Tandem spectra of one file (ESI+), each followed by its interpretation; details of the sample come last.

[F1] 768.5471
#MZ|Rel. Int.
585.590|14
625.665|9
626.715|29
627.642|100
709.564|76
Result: Tentative composition C43H77NO8P+. What was isolated is the M+2 isotope of that ion. tR 3250 s.

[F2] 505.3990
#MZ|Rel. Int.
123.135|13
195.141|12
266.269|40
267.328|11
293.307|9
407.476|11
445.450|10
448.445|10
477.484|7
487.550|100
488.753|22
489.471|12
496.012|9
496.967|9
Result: Tentative composition C30H53N2O4+. A better scan would help confirm this. tR 3224 s.

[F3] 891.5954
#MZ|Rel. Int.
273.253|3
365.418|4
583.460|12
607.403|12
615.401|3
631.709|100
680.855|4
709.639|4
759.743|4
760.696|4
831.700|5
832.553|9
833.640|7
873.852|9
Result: Tentative composition C47H88O13P+. A better scan would help confirm this. Much of the strong signal is not assigned to this ion. tR 3209 s.

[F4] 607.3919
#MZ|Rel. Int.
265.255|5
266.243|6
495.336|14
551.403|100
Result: Likely formula C38H55O4P ([M+H]+, ion C38H56O4P+). A better scan would help confirm this. Estimated probability 0.75. tR 3261 s.
Chance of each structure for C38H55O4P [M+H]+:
- CC(C)(C)c1ccc(OP(=O)(Oc2ccc(C(C)(C)C)cc2C(C)(C)C)Oc2ccc(C(C)(C)C)cc2C(C)(C)C)cc1 (in silico) 11%
- (2-tert-butylphenyl) bis(2,4-ditert-butylphenyl) phosphate, CC(C)(C)c1ccc(OP(=O)(Oc2ccccc2C(C)(C)C)Oc2ccc(C(C)(C)C)cc2C(C)(C)C)c(C(C)(C)C)c1 5%
- not listed 84%

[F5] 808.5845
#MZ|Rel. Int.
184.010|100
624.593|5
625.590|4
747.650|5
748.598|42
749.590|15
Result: Tentative composition C46H83NO8P+. A better scan would help confirm this. tR 3238 s.

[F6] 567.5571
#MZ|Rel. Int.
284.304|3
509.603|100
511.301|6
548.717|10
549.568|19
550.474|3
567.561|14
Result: Likely inorganic or metal-containing ion. A better scan would help confirm this. Estimated probability 0.78. tR 3255 s.

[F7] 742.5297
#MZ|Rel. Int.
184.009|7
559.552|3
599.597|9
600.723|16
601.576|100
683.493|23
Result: Tentative composition C41H75NO8P+. What was isolated is the M+2 isotope of that ion. tR 3217 s.

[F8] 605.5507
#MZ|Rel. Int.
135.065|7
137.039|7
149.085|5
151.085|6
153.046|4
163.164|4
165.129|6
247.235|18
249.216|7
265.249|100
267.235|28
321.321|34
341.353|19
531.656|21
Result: Tentative composition C39H73O4+. tR 3207 s.

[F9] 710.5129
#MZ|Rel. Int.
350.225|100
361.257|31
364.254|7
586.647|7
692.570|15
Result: The ion is C40H73NO7P+. Likely class: Glycerophospholipids. A better scan would help confirm this. Estimated probability 0.98. tR 3233 s.

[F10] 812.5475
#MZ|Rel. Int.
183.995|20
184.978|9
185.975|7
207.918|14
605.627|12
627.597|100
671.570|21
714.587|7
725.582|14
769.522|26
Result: Likely formula C44H78NO10P ([M+H]+, ion C44H79NO10P+). Likely class: Glycerophospholipids. A better scan would help confirm this. Estimated probability 0.88. tR 3206 s.
Annotated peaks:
- 627.597 C42H77NO2+•

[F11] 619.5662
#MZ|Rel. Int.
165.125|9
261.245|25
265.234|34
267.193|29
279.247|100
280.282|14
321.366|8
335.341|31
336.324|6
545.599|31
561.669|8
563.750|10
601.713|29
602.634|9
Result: The ion is C40H75O4+. A better scan would help confirm this. tR 3260 s.

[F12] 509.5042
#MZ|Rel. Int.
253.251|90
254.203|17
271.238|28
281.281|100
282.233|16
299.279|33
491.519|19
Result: The ion is C32H65N2O2+. A better scan would help confirm this. Much of the strong signal is not assigned to this ion. tR 3250 s.

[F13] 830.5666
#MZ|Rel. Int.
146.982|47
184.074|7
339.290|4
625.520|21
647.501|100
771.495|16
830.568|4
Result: Likely formula C46H82NO8P ([M+Na]+, ion C46H82NNaO8P+). Likely class: Glycerophospholipids. Estimated probability 0.78. tR 3203 s.
Annotated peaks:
- 830.568 precursor
- 771.495 C43H73NaO8P+ (C3H9N lost)
- 146.982 C2H5NaO4P+

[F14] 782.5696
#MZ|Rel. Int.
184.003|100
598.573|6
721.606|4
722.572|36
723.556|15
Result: Likely the lipid PC 36:4 (C44H80NO8P, [M+H]+). Estimated probability 0.84. tR 3201 s.
Annotated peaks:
- 723.556 C42H78NO6P+•

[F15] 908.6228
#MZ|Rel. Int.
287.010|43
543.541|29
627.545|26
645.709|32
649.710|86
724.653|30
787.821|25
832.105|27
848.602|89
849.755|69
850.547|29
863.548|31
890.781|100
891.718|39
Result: Tentative composition C47H91NO13P+. A better scan would help confirm this. tR 3202 s.

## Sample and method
Species: Homo sapiens
MS platform: LTQ Orbitrap Velos
Run details: material: Calu-3 2B4 cells; method: lipidomics, positive mode; treatment: icMERS-CoV infection; time: 3 hours
Data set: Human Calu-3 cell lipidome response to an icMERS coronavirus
